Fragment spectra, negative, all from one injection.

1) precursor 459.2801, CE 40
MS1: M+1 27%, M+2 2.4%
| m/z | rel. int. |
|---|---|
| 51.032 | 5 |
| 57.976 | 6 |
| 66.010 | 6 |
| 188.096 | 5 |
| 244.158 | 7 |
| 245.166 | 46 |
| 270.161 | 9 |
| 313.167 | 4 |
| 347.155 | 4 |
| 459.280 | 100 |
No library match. Formula candidates: C25H39N4O2S- 0.43. Retention time: 0.2 min.

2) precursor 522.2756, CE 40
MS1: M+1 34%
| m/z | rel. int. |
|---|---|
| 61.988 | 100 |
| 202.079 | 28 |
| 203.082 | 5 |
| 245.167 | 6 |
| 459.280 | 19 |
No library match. Formula candidates: C33H36N3O3- 0.11. Retention time: 0.2 min.

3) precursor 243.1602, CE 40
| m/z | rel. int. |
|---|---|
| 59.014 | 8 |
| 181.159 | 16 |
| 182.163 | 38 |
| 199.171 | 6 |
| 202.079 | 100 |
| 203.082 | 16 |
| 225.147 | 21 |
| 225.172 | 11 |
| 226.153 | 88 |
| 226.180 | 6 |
Ion formula probably C13H23O4-. The spectrum may be mixed. Retention time: 0.2 min.

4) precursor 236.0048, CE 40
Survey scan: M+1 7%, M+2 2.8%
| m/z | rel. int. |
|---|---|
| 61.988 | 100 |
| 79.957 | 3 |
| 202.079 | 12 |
Ion formula probably C6H6NO9-. Confidence 0.52. Retention time: 0.2 min.

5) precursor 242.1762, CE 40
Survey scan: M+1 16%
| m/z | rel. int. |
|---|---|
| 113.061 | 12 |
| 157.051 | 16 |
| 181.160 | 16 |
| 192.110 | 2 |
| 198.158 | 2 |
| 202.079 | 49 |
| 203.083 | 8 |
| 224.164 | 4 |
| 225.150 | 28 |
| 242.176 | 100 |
Likely formula C13H25NO3 ([M-H]-, ion C13H24NO3-). Retention time: 0.2 min.

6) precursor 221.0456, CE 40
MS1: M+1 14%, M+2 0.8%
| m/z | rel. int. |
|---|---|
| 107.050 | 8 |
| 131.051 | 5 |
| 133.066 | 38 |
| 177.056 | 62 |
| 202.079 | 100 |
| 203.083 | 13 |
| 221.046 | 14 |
Likely formula C11H10O5 ([M-H]-, ion C11H9O5-). Retention time: 0.3 min.

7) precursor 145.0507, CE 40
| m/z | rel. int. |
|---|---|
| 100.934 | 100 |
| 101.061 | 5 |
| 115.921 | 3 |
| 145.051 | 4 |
Ion formula probably C6H9O4-. This ion alone may not settle the call. Some main peaks are unassigned, so the spectrum may be mixed. The spectrum may be mixed. Retention time: 0.3 min.

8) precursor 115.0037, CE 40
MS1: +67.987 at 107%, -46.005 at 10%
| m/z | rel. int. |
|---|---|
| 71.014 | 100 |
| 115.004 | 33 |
The ion is C4H3O4-. This scan alone may not settle the call. Confidence 0.98. Retention time: 0.3 min.
Fragment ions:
- 115.004 precursor
- 71.014 C3H3O2- loss of CO2

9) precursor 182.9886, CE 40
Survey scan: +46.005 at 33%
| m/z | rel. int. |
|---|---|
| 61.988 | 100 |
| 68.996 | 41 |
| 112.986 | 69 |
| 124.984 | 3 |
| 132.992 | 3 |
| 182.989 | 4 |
The ion is C3HF6O2-. Confidence 0.99. Retention time: 0.4 min.
Fragment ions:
- 182.989 precursor
- 112.986 C2F3O2- loss of CHF3
- 68.996 CF3-

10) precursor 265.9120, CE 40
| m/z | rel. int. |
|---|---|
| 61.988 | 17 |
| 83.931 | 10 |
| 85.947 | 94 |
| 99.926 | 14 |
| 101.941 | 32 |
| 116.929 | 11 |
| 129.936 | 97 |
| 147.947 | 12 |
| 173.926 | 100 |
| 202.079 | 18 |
Likely inorganic or metal-containing ion. Confidence 0.80. Retention time: 0.4 min.

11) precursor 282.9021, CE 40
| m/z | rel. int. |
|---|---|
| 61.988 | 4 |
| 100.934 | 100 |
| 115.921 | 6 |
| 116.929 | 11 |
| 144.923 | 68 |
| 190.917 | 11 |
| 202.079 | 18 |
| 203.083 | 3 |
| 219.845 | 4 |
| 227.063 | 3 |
Likely inorganic or metal-containing ion. Confidence 0.80. Retention time: 0.4 min.

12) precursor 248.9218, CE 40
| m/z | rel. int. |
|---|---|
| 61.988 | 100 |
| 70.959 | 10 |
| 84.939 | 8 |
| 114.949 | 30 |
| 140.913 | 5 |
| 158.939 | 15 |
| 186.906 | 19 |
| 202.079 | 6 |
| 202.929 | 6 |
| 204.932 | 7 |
Likely inorganic or metal-containing ion. Confidence 0.80. The spectrum may be mixed. Retention time: 0.4 min.

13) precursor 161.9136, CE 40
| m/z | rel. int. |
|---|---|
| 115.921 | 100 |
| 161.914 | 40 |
Likely inorganic or metal-containing ion. This scan alone may not settle the call. Confidence 0.78. Retention time: 0.4 min.

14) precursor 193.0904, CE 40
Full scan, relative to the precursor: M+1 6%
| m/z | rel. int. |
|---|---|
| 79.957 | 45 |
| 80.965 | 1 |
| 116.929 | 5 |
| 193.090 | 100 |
Likely formula C8H18O3S ([M-H]-, ion C8H17O3S-). Confidence 0.90. Retention time: 0.4 min.
Candidates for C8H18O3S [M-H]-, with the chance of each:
- octane-1-sulfonic acid, CCCCCCCCS(=O)(=O)O, p=0.30
- not listed, p=0.70

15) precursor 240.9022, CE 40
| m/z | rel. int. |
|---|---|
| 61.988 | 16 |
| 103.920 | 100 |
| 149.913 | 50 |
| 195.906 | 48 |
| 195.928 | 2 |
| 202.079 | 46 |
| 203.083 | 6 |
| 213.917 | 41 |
Likely inorganic or metal-containing ion. Confidence 0.80. Retention time: 0.4 min.

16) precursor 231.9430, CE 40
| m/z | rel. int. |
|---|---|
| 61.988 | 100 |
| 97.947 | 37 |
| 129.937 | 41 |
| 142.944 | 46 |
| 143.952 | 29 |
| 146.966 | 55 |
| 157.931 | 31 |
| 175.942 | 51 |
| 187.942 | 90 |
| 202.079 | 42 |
Likely inorganic or metal-containing ion. Confidence 0.80. The spectrum may be mixed. Retention time: 0.4 min.

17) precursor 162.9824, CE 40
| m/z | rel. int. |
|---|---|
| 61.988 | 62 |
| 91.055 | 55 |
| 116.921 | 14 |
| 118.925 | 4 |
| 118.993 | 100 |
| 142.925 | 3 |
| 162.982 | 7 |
Ion formula probably C3F5O2-. This scan alone may not settle the call. Some main peaks are unassigned, so the spectrum may be mixed. The spectrum may be mixed. Retention time: 0.5 min.

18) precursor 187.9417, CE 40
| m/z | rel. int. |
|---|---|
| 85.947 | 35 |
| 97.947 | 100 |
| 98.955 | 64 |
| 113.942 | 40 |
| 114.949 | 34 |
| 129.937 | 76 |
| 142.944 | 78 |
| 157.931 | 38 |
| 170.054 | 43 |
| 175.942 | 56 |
Likely inorganic or metal-containing ion. Confidence 0.80. Retention time: 0.5 min.

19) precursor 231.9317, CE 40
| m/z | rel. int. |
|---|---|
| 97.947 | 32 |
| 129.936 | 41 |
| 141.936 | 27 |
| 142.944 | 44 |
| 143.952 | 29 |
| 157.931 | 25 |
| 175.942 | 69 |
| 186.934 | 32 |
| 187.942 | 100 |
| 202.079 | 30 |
Likely inorganic or metal-containing ion. Confidence 0.80. Retention time: 0.5 min.

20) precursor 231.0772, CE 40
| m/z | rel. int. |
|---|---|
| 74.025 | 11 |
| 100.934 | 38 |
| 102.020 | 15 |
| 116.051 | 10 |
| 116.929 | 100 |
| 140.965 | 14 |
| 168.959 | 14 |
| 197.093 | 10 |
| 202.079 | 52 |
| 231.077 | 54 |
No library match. No formula scored well. By mass alone: 116.051 C8H6N-. The spectrum may be mixed. Retention time: 0.6 min.

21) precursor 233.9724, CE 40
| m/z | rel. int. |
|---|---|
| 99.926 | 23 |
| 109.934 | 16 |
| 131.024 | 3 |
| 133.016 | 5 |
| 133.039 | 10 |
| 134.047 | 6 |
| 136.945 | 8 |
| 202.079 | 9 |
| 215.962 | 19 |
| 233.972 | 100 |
Likely inorganic or metal-containing ion. Confidence 0.80. Retention time: 0.8 min.

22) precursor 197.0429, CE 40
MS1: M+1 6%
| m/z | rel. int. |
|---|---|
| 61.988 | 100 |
Likely inorganic or metal-containing ion. Confidence 0.80. Retention time: 0.8 min.

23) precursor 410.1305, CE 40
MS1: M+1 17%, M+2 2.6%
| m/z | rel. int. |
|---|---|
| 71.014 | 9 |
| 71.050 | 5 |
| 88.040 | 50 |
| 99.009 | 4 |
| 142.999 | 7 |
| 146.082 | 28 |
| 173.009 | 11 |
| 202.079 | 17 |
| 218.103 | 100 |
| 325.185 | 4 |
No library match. No formula scored well. By mass alone: 173.009 C6H5O6-, 146.082 C6H12NO3-, 142.999 C5H3O5-, 88.040 C3H6NO2-, 71.050 C4H7O-, 71.014 C3H3O2-. Retention time: 0.8 min.

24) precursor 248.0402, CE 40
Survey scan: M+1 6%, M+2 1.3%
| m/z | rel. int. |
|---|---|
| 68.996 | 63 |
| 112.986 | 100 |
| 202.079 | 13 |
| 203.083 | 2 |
Likely Adenine, Nc1nc[nH]c2ncnc1-2 (C5H5N5, [M+CF3COO]-). This ion alone may not settle the call. Confidence 0.88. Retention time: 0.8 min.
Fragment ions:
- 112.986 C2F3O2-
- 68.996 CF3-

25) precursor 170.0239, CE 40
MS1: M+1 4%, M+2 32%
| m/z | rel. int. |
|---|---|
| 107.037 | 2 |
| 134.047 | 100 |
[M+Cl]- of C5H5N5; best candidate, uncertain: Adenine, Nc1nc[nH]c2ncnc1-2. Confidence 0.51. Retention time: 0.8 min.
Candidates, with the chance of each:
- Adenine, Nc1nc[nH]c2ncnc1-2 as [M+Cl]-, p=0.51
- 6-chloro-6,7-dihydro-3H-purin-2-amine, NC1=NC(Cl)c2[nH]cnc2N1 as [M-H]-, p=0.12
- 2-Aminopurine, Nc1ncc2[nH]cnc2n1 as [M+Cl]-, p=0.07
- not listed, p=0.30
Fragment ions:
- 134.047 C5H4N5- loss of HCl

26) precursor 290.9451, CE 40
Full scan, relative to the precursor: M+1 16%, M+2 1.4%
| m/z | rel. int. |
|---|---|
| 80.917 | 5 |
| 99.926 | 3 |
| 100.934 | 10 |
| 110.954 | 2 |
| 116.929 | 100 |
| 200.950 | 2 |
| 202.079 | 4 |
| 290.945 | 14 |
Likely inorganic or metal-containing ion. Confidence 0.80. Retention time: 0.9 min.

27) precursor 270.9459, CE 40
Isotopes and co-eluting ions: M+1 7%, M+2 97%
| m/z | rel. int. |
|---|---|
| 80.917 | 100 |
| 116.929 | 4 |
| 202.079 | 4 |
Likely inorganic or metal-containing ion. Confidence 0.80. Retention time: 0.9 min.

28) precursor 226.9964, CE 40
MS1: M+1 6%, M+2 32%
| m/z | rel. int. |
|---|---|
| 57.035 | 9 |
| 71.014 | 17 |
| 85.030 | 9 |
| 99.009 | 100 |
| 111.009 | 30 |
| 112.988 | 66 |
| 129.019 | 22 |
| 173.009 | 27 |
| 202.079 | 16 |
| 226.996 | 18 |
Likely formula C6H9ClO7 ([M-H]-, ion C6H8ClO7-). Confidence 0.81. Retention time: 0.9 min.
Candidates, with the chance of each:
- O=C1OC(C(O)CO)C2(O)OC12O as [M+Cl]-, p=0.08
- 5-[(1S)-1,2-dihydroxyethyl]-4-hydroperoxyoxolane-2,3-dione, O=C1OC(C(O)CO)C(OO)C1=O as [M+Cl]-, p=0.07
- 5-[(1S)-1,2-dihydroxyethyl]-3,3-dihydroxyoxolane-2,4-dione, O=C1OC(C(O)CO)C(=O)C1(O)O as [M+Cl]-, p=0.06
- O=C(O)C(O)C(O)C(Cl)C(O)C(=O)O as [M-H]- (in silico), p=0.04
- not listed, p=0.75
Fragment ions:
- 226.996 precursor
- 173.009 C6H5O6- loss of H3ClO
- 129.019 C5H5O4- loss of CH3ClO3
- 112.988 C4HO4-
- 111.009 C5H3O3-
- 99.009 C4H3O3-
- 85.030 C4H5O2-
- 71.014 C3H3O2-
- 57.035 C3H5O-

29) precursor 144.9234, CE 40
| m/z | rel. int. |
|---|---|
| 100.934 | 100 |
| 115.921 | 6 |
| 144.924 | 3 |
Likely inorganic or metal-containing ion. Confidence 0.80. Retention time: 0.9 min.

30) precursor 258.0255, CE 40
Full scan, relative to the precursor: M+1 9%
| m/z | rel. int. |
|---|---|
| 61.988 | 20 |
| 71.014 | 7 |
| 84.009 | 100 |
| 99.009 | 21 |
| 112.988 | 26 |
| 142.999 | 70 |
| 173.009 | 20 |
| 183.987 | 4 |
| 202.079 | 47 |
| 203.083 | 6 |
Ion formula probably C9H8NO8-. Confidence 0.64. Retention time: 1.0 min.
Fragment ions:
- 173.009 C6H5O6- loss of C3H3NO2
- 142.999 C5H3O5-
- 112.988 C4HO4-
- 99.009 C4H3O3-
- 84.009 C3H2NO2-
- 71.014 C3H3O2-

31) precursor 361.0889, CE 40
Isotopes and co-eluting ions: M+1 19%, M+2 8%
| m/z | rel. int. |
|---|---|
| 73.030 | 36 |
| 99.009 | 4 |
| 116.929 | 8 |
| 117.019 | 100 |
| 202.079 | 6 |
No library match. No formula scored well. By mass alone: 117.019 C4H5O4-, 73.030 C3H5O2-. Retention time: 1.0 min.

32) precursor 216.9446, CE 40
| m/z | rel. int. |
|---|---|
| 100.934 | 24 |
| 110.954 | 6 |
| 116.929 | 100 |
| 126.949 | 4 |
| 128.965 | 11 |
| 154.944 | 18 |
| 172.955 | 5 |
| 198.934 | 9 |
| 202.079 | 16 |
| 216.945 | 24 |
Likely inorganic or metal-containing ion. Confidence 0.80. Retention time: 1.0 min.

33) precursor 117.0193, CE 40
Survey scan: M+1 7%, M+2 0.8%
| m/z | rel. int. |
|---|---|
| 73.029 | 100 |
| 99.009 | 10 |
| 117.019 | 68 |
Likely Succinic acid, O=C(O)CCC(=O)O (C4H6O4, [M-H]-). Confidence 0.72. Retention time: 1.0 min.
Candidates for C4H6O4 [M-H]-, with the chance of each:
- Succinic acid, O=C(O)CCC(=O)O, p=0.72
- not listed, p=0.28
Fragment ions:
- 117.019 precursor
- 99.009 C4H3O3- loss of H2O
- 73.029 C3H5O2- loss of CO2

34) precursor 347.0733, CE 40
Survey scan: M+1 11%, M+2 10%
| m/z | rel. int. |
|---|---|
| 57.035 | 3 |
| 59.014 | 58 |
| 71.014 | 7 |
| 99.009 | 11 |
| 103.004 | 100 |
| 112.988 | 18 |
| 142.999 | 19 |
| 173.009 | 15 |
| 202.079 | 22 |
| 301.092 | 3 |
Ion formula probably C12H15N2O10-. Confidence 0.51. Retention time: 1.1 min.
Fragment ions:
- 173.009 C6H5O6-
- 142.999 C5H3O5-
- 112.988 C4HO4-
- 103.004 C3H3O4-
- 99.009 C4H3O3-
- 71.014 C3H3O2-
- 59.014 C2H3O2-

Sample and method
Acquired on: Thermo Orbitrap Exploris 240
Study design: Gastrolobium bilobum plants were studied to find the biosynthetic pathway leading to fluoroacetate. Plants were grown with or without sodium fluoride or fed 13C-labelled precursors, and different tissues were extracted and analysed by untargeted HILIC LC-MS.
Sample: run type: pooled QC; tissue factor: Pooled Sample; treatment factor: No Treatment; material: Plant
Data set: Untargeted analysis of Gastrolobium bilobum
Repository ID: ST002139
